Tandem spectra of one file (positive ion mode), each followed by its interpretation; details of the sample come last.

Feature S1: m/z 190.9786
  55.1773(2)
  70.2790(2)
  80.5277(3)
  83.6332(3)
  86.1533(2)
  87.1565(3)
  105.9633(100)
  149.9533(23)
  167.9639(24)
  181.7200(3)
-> Reads as inorganic or metal-containing ion. Estimated probability 0.80.

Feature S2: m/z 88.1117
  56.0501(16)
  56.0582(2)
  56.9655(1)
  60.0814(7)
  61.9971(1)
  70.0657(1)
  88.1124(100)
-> Ion C5H14N+, likely [M+H]+ of C5H13N; structure open.

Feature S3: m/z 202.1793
  57.0704(1)
  62.0606(14) C2H8NO+
  85.0650(3) C5H9O+
  102.0916(37) C5H12NO+
  123.1172(2) C9H15+ (loss of C2H9NO2)
  146.1181(1)
  202.1806(100) C11H24NO2+ precursor
-> [M+H]+ of C11H23NO2, probably 4-Hydroxy-1-(2-hydroxyethyl)-2,2,6,6-tetramethylpiperidine, CC1(C)CC(O)CC(C)(C)N1CCO. Likely class: Piperidines. Estimated probability 0.78.
Possible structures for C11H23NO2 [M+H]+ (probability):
  4-Hydroxy-1-(2-hydroxyethyl)-2,2,6,6-tetramethylpiperidine, CC1(C)CC(O)CC(C)(C)N1CCO (0.78)
  1-(2-hydroxyethyl)-2,2,5,6-tetramethylpiperidin-4-ol, CC1C(O)CC(C)(C)N(CCO)C1C (0.04)
  1-(2-hydroxyethyl)-2,2,5,5-tetramethylpiperidin-4-ol, CC1(C)CN(CCO)C(C)(C)CC1O (0.04)
  something else (0.14)

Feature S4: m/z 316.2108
  50.0686(2)
  56.0302(2)
  56.9816(2)
  62.0605(2)
  67.0548(2)
  74.0605(7) C3H8NO+
  81.0702(3) C6H9+
  84.0811(4) C5H10N+
  85.0650(3) C5H9O+
  91.9230(2)
  102.0916(63) C5H12NO+
  111.9288(2)
  115.0394(3) C5H7O3+
  123.1171(15) C9H15+
  140.0310(2)
  153.1363(2)
  159.0657(10) C7H11O4+
  160.8340(2)
  162.8362(2)
  176.0923(8) C7H14NO4+
  208.8054(2)
  216.1238(38) C10H18NO4+
  247.2490(3)
  254.2849(3)
  293.0183(3)
  298.3121(11)
  303.2987(2)
  316.2129(100) C16H30NO5+ precursor
-> Ion C16H30NO5+, likely [M+H]+ of C16H29NO5; structure open. Estimated probability 0.86.
Possible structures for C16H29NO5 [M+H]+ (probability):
  COC(=O)CCC(=O)OCCN1C(C)(C)CC(O)CC1(C)C (0.42)
  C=C(CC(=O)OC)OOCCN1C(C)(C)CC(O)CC1(C)C (0.15)
  something else (0.43)

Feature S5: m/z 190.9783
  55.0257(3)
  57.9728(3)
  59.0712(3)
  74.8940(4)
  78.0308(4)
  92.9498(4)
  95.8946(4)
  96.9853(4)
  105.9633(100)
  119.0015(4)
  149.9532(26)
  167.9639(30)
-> Reads as inorganic or metal-containing ion. Estimated probability 0.80.

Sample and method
Instrument: Q Exactive
Study design: Test dataset for a workflow that adds chemical standards to a GNPS spectral library. Each run is a separate standard acquired in positive mode. There is no biological comparison.
Preparation in this study: Chemical standards injected at 5 µL on a Q Exactive with an Xcalibur method; positive ionization mode.
Run type: standard
Method: positive mode, Q Exactive
Material: chemical standard
Project: Chemical Standard to GNPS Library - GNPS00002 DO NOT USE
Tags: GNPS, Chemical Standards
